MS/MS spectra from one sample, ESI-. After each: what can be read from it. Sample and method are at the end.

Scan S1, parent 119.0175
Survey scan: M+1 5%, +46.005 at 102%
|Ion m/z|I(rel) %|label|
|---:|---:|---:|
|119.0175|100.0|C4H7O2S- (precursor)|
|117.0020|5.2||
|101.0068|8.2|C4H5OS- (loss of H2O)|
|95.1063|5.9||
|76.9705|62.6|CHO2S- (loss of C3H6)|
|69.0282|4.3||
|60.9755|20.1|CHOS- (loss of C3H6O)|
|59.9677|4.6||
What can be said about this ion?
Tentative composition C4H7O2S-. Likely class: Sulfonyls. RT = 1014 s Energy setting: 77.

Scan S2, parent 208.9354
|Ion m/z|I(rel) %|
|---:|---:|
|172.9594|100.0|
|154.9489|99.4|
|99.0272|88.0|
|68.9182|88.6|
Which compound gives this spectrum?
Likely inorganic or metal-containing ion. RT = 1018 s Energy setting: 77.

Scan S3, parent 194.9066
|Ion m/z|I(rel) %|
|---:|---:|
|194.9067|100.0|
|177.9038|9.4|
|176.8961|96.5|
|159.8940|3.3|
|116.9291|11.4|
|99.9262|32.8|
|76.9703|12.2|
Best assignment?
Likely inorganic or metal-containing ion. RT = 1015 s Energy setting: 77.

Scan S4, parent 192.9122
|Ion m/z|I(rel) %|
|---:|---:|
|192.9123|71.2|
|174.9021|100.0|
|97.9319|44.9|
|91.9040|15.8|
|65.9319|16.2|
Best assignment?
Likely inorganic or metal-containing ion. RT = 1014 s Energy setting: 77.

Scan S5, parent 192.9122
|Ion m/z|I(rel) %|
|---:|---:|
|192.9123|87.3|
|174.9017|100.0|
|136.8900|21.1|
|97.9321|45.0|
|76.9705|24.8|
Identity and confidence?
Likely inorganic or metal-containing ion. This scan alone may not settle the call. RT = 1018 s Energy setting: 77.

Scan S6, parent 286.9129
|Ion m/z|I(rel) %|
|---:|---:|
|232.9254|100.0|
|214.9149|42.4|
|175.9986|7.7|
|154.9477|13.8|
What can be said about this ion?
Likely inorganic or metal-containing ion. This scan alone may not settle the call. RT = 1019 s Energy setting: 77.

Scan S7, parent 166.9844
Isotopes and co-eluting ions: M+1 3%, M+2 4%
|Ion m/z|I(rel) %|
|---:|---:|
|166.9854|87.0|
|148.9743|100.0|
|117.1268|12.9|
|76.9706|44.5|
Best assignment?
Likely inorganic or metal-containing ion. RT = 1019 s Energy setting: 77.

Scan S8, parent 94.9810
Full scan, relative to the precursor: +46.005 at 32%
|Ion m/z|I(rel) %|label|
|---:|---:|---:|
|94.9811|36.7|CH3O3S- (precursor)|
|76.9704|100.0|CHO2S- (loss of H2O)|
|61.0290|5.1||
|47.9683|5.1||
|41.9987|6.0||
What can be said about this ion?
CH3O3S-; most likely CH4O3S as [M-H]-. No structure assigned. This scan alone may not settle the call. RT = 1019 s Energy setting: 77.
Ranked candidates for CH4O3S [M-H]-: Methanesulfonic acid, CS(=O)(=O)O, p=0.29; C=S(=O)(O)O, p=0.05; hydroxymethanesulfinic acid, O=S(O)CO, p=0.03; something else, p=0.63

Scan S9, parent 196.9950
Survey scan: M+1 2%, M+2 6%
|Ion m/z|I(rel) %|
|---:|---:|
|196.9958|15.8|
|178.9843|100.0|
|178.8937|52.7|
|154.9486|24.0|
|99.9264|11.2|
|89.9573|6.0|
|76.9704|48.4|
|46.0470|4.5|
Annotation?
Likely inorganic or metal-containing ion. RT = 1017 s Energy setting: 77.

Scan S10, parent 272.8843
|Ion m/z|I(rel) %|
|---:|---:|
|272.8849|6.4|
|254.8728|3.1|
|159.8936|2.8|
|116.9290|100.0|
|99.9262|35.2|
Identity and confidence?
Likely inorganic or metal-containing ion. This scan alone may not settle the call. RT = 1016 s Energy setting: 77.

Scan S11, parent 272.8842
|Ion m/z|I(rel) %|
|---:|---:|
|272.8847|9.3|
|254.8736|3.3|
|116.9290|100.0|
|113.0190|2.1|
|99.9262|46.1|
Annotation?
Likely inorganic or metal-containing ion. This scan alone may not settle the call. RT = 1020 s Energy setting: 77.

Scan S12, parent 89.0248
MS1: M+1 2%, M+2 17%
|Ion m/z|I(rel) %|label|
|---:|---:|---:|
|89.0248|100.0|C3H5O3- (precursor)|
|59.0138|6.7|C2H3O2- (loss of CH2O)|
|55.8959|6.6||
|43.0191|43.2|C2H3O- (loss of CH2O2)|
Annotation?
Tentative composition C3H5O3-. RT = 1016 s Energy setting: 77.

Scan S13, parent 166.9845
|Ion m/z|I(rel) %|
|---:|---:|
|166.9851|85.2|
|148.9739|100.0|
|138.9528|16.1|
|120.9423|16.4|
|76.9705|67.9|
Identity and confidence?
Likely inorganic or metal-containing ion. RT = 1015 s Energy setting: 77.

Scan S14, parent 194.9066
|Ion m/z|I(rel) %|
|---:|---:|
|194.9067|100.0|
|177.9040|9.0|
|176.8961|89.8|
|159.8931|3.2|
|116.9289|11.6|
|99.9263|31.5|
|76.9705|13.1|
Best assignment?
Likely inorganic or metal-containing ion. RT = 1019 s Energy setting: 77.

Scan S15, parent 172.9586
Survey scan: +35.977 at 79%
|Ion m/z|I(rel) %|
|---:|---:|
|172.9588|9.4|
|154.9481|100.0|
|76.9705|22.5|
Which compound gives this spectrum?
Likely inorganic or metal-containing ion. RT = 1018 s Energy setting: 77.

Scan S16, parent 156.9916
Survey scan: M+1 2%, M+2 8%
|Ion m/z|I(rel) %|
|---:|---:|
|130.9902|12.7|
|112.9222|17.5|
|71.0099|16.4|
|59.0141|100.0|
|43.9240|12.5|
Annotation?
Losses from the precursor: H3PO4 to 59.0141. No formula scored well. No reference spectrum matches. RT = 1015 s Energy setting: 77.

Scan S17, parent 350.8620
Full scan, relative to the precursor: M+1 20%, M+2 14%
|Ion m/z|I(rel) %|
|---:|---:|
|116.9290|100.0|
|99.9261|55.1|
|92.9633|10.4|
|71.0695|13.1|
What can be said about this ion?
Likely inorganic or metal-containing ion. RT = 1019 s Energy setting: 77.

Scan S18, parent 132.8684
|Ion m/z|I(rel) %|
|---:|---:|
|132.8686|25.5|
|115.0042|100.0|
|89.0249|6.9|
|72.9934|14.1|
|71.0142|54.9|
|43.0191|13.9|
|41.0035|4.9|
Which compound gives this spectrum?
No formula scored well. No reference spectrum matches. The spectrum may be mixed. RT = 1018 s Energy setting: 77.

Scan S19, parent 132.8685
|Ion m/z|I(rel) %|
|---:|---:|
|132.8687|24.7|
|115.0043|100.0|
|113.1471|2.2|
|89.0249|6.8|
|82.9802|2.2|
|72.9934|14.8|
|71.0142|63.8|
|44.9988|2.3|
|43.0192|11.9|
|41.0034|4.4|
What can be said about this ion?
No formula scored well. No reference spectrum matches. The spectrum may be mixed. RT = 1015 s Energy setting: 77.

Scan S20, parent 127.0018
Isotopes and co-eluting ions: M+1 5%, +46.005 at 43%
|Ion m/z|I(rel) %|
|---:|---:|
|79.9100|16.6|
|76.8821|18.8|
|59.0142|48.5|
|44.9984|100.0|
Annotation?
Probably not a sample metabolite as such: salt cluster ion, C3H4O4Na-. RT = 1020 s Energy setting: 77.

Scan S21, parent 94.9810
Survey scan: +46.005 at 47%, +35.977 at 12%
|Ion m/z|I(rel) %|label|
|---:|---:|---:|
|94.9812|39.9|CH3O3S- (precursor)|
|83.1060|6.1||
|76.9704|100.0|CHO2S- (loss of H2O)|
What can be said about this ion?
Ion formula CH3O3S-; adduct and structure open. This scan alone may not settle the call. RT = 1014 s Energy setting: 77.
Ranked candidates for CH4O3S [M-H]-: Methanesulfonic acid, CS(=O)(=O)O, p=0.23; C=S(=O)(O)O, p=0.03; something else, p=0.74

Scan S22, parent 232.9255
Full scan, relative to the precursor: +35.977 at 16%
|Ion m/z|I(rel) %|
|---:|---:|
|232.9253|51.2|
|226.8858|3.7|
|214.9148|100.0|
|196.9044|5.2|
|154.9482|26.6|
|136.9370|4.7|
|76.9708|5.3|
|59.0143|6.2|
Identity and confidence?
Likely inorganic or metal-containing ion. RT = 1017 s Energy setting: 77.

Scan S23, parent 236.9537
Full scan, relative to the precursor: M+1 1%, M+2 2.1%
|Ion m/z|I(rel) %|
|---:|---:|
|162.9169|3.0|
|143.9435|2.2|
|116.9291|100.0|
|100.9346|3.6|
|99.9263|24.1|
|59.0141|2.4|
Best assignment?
Likely inorganic or metal-containing ion. This scan alone may not settle the call. RT = 1020 s Energy setting: 77.

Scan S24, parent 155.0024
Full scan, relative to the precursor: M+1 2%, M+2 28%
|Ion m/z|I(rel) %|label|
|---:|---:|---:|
|76.9706|100.0|CHO2S- (loss of C2H6O3)|
|59.0142|28.2|C2H3O2- (loss of CH4O3S)|
|49.0518|24.0||
Best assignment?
Tentative composition C3H7O5S-. This scan alone may not settle the call. RT = 1015 s Energy setting: 77.

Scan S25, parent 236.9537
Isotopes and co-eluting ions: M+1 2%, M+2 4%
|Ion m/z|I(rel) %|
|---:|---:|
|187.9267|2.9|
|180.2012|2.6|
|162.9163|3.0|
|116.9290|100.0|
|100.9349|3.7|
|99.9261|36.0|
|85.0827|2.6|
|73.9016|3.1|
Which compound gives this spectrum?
Likely inorganic or metal-containing ion. This scan alone may not settle the call. RT = 1017 s Energy setting: 77.

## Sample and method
Source: Escherichia coli
MS platform: Thermo Orbitrap Exploris 240
Preparation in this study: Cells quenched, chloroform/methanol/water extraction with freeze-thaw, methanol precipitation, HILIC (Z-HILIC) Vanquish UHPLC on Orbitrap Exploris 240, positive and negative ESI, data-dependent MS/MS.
Strain: clinical isolate
Time: 0 h
Material: bacterial cell pellet
Dose: 4x MIC
Study: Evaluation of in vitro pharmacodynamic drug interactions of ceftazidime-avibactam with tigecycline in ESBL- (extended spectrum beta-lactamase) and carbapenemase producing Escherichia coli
